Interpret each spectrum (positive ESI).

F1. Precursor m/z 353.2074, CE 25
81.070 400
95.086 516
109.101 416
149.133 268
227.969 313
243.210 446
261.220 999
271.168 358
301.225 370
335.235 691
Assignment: By mass alone: 149.133 C11H17+, 109.101 C8H13+, 95.086 C7H11+, 81.070 C6H9+. Observed at 82 s.

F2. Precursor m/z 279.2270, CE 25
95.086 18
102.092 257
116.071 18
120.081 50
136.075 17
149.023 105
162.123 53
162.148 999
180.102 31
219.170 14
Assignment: Candidate ion formulas, none certain: C13H31N2O4+ (88% of fragment height). Assuming C13H31N2O4+: fragments: 162.148 C8H20NO2+, 120.081 C8H10N+, 102.092 C5H12NO+. Observed at 62 s.

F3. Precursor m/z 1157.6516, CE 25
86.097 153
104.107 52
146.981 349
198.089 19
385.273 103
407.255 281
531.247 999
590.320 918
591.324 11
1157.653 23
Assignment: Composition C60H100N2NaO14P2+; not identified further. Some main peaks are unassigned, so the spectrum may be mixed. Observed at 89 s.

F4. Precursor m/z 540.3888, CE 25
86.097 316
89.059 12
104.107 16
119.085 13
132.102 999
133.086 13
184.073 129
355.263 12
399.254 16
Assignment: Ion formula probably C28H55NNaO7+. Another ion of the same compound would help confirm this. Observed at 76 s.
Peaks:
- 86.097: C5H12N+
- 132.102: C6H14NO2+

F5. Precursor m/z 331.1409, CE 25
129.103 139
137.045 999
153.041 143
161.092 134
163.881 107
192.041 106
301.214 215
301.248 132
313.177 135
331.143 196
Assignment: Composition C16H24KN2O3+; not identified further. Another ion of the same compound would help confirm this. Observed at 65 s.

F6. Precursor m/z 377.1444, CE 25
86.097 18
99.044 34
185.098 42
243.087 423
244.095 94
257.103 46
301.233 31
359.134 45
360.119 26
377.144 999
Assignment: Likely Riboflavin, Cc1cc2nc3c(=O)[nH]c(=O)nc-3n(CC(O)C(O)C(O)CO)c2cc1C (C17H20N4O6, [M+H]+). Class: Pteridines and derivatives. Observed at 62 s.
Candidates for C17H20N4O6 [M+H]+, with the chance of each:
- Riboflavin, Cc1cc2nc3c(=O)[nH]c(=O)nc-3n(CC(O)C(O)C(O)CO)c2cc1C 86%
- other 14%
Peaks:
- 86.097: C5H12N+
- 99.044: C5H7O2+
- 360.119: C17H18N3O6+ loss of NH3
- 377.144: C17H21N4O6+ (precursor)

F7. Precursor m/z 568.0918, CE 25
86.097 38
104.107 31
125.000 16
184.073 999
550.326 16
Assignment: Candidate ion formulas, none certain: C15H28N3O16P2+ (92% of fragment height). The spectrum may be mixed. Observed at 89 s.

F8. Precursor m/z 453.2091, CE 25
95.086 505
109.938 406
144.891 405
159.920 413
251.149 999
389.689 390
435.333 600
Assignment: Ion formula probably C18H38KO10+. Another ion of the same compound would help confirm this. Observed at 64 s.

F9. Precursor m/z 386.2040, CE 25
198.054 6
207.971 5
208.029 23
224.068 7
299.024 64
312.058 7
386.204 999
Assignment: Composition C19H29N3NaO4+; not identified further. Another ion of the same compound would help confirm this. Observed at 63 s.

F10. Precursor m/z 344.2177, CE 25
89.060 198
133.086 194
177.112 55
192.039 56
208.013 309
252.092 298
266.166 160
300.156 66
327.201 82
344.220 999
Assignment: By mass alone: 89.060 C4H9O2+. Possible markers: 89.060 (polyethylene glycol unit). Observed at 64 s.

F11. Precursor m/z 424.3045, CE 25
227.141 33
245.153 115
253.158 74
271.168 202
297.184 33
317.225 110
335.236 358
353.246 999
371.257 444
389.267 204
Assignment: Composition C24H42NO5+; not identified further. A better scan would help confirm this. Observed at 66 s.

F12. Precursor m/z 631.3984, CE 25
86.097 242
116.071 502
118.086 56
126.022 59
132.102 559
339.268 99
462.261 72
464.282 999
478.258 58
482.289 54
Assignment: By mass alone: 118.086 C5H12NO2+, 116.071 C5H10NO2+, 86.097 C5H12N+. Observed at 62 s.

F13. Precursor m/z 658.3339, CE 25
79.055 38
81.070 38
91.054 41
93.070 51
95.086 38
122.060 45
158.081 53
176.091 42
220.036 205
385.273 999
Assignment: Candidate ion formulas, none certain: C32H53NO11P+ (97% of fragment height). Assuming C32H53NO11P+: peaks explained: 385.273 C18H42O6P+, 220.036 C7H11NO5P+, 176.091 C7H14NO4+, 158.081 C7H12NO3+, 93.070 C7H9+, 91.054 C7H7+. Observed at 90 s.

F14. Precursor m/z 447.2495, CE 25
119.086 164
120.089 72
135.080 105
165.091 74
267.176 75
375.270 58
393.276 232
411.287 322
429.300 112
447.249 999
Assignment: Composition C24H40KO5+; not identified further. Another ion of the same compound would help confirm this. Observed at 77 s.

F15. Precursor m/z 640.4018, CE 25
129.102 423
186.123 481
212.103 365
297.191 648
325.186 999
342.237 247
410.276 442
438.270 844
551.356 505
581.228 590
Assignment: No annotation. Observed at 63 s.

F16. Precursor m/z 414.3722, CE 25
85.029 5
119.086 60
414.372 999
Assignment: Ion formula probably C28H48NO+. Observed at 80 s.
Peaks:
- 119.086: C9H11+
- 414.372: C28H48NO+ (precursor)

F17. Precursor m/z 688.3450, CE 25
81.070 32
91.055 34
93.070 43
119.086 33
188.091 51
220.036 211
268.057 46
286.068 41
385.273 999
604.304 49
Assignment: Ion formula probably C33H55NO12P+. Observed at 90 s.
Candidates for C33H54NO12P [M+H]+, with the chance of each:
- CCC=CCC=CCC=CCC=CCC=CCC=CCCC(=O)OC(CO)COP(=O)(O)OCCNCC1(O)OCC(O)C(O)C1O 33%
- CCC=CCC=CCC=CCC=CCC=CCC=CCCC(=O)OCC(O)COP(=O)(O)OCCNCC1(O)OCC(O)C(O)C1O 14%
- other 53%
Peaks:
- 93.070: C7H9+
- 188.091: C8H14NO4+
- 220.036: C7H11NO5P+
- 604.304: C32H47NO8P+ loss of CH8O4

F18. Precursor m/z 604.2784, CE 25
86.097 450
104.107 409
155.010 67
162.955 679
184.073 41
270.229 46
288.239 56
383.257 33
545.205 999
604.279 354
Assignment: Neutral losses: C3H9N to 545.205. By mass alone: 104.107 C5H14NO+, 86.097 C5H12N+. Possible markers: 104.107 (choline). Observed at 81 s.

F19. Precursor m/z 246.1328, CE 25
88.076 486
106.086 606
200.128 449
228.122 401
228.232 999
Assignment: Composition C11H20NO5+; not identified further. The spectrum may be mixed. Observed at 75 s.
Peaks:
- 88.076: C4H10NO+
- 106.086: C4H12NO2+
- 200.128: C10H18NO3+ loss of CH2O2
- 228.122: C11H18NO4+ loss of H2O

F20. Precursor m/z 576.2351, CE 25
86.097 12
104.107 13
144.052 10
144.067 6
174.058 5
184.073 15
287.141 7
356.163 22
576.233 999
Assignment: By mass alone: 104.107 C5H14NO+, 86.097 C5H12N+. Possible markers: 104.107 (choline). Observed at 62 s.

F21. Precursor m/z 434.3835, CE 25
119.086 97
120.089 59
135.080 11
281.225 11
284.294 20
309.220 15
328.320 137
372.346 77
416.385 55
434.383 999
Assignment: Ion formula probably C24H52NO5+. Observed at 88 s.
Candidates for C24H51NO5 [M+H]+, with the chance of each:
- CCCCCCCCCCCCCCN(CCOCCO)CCOCCOCCO (in silico) 21%
- other 79%
Peaks:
- 119.086: C9H11+
- 135.080: C9H11O+
- 284.294: C18H38NO+
- 328.320: C20H42NO2+
- 372.346: C22H46NO3+ loss of C2H6O2
- 434.383: C24H52NO5+ (precursor)

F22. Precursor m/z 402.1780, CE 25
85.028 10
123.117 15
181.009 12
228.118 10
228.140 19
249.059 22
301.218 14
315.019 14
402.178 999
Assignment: Composition C19H29KN3O4+; not identified further. Another ion of the same compound would help confirm this. Observed at 62 s.

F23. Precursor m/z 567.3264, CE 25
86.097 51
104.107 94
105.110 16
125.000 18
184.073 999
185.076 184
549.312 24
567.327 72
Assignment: Candidate ion formulas, none certain: C29H47N2O9+ (83% of fragment height). The first would be C29H46N2O9 as [M+H]+. Assuming C29H47N2O9+: main product ions: 104.107 C5H14NO+, 86.097 C5H12N+. Observed at 87 s.

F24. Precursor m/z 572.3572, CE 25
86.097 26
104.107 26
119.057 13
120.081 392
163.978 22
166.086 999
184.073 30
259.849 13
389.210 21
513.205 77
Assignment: Ion formula probably C33H50NO7+. Observed at 66 s.
Peaks:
- 120.081: C8H10N+
- 166.086: C9H12NO2+

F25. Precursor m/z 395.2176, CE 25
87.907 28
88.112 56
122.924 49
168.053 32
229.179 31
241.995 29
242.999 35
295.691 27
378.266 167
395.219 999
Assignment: By mass alone: 88.112 C5H14N+. Observed at 67 s.

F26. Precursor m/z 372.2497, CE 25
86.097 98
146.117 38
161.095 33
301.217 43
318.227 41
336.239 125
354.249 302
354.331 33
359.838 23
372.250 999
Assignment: Ion formula probably C18H39KNO4+. Another ion of the same compound would help confirm this. Observed at 68 s.

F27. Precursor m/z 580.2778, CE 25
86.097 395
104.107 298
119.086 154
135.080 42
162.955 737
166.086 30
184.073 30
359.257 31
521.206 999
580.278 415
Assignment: A weak lead: LPC 20:5, C28H48NO7P, [M+K]+. Observed at 82 s.
Peaks:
- 86.097: C5H12N+
- 104.107: C5H14NO+
- 119.086: C9H11+
- 135.080: C9H11O+
- 162.955: C2H5KO4P+
- 521.206: C25H39KO7P+ loss of C3H9N
- 580.278: C28H48KNO7P+ (precursor)

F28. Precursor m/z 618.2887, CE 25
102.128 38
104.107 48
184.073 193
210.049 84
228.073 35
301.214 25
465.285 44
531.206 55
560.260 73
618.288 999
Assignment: By mass alone: 104.107 C5H14NO+, 102.128 C6H16N+. Possible markers: 104.107 (choline). Observed at 64 s.

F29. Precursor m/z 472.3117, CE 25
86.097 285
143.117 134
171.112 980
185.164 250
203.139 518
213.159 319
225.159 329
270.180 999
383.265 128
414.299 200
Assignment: Likely formula C22H41N5O6 ([M+H]+, ion C22H42N5O6+). Observed at 60 s.
Peaks:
- 86.097: C5H12N+
- 143.117: C7H15N2O+
- 171.112: C8H15N2O2+
- 185.164: C10H21N2O+
- 203.139: C9H19N2O3+
- 213.159: C11H21N2O2+
- 383.265: C19H35N4O4+ loss of C3H7NO2

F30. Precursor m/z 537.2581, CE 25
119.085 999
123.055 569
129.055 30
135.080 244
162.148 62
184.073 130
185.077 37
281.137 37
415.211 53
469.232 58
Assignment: Candidate ion formulas, none certain: C30H37N2O7+ (91% of fragment height). Assuming C30H37N2O7+: fragment formulas: 469.232 C26H33N2O6+, 415.211 C24H31O6+, 162.148 C8H20NO2+, 135.080 C9H11O+, 123.055 C6H7N2O+, 119.085 C9H11+. Observed at 73 s.

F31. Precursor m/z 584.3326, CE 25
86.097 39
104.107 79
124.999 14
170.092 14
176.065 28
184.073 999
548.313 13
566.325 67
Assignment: A weak lead: LPC 22:6;O, C30H50NO8P, [M+H]+. Observed at 68 s.
Peaks:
- 104.107: C5H14NO+
- 184.073: C5H15NO4P+
- 566.325: C30H49NO7P+ loss of H2O

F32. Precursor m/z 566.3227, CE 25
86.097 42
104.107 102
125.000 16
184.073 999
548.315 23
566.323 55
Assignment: Ion formula probably C28H50NNaO7P+. Another ion of the same compound would help confirm this. Observed at 87 s.
Peaks:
- 86.097: C5H12N+
- 104.107: C5H14NO+
- 566.323: C28H50NNaO7P+ (precursor)

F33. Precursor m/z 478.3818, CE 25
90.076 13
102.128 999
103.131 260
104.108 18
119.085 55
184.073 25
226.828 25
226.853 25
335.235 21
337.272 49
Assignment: By mass alone: 119.085 C9H11+, 102.128 C6H16N+. Observed at 76 s.

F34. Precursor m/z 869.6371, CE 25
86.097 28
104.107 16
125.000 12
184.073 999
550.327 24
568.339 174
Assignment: A weak lead: PC 40:5;O, C48H86NO9P, [M+NH4]+. Observed at 88 s.
Peaks:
- 184.073: C5H15NO4P+
- 568.339: C30H51NO7P+

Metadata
Sample origin: Mus musculus
Instrument: Thermo Q Exactive Plus Orbitrap
Study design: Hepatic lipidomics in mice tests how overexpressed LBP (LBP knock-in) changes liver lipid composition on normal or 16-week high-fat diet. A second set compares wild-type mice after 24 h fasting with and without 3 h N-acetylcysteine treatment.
Material: liver
Genotype: wild type
Treatment: 24 h fasting, no NAC
Method: positive mode, reversed phase C18
Sample: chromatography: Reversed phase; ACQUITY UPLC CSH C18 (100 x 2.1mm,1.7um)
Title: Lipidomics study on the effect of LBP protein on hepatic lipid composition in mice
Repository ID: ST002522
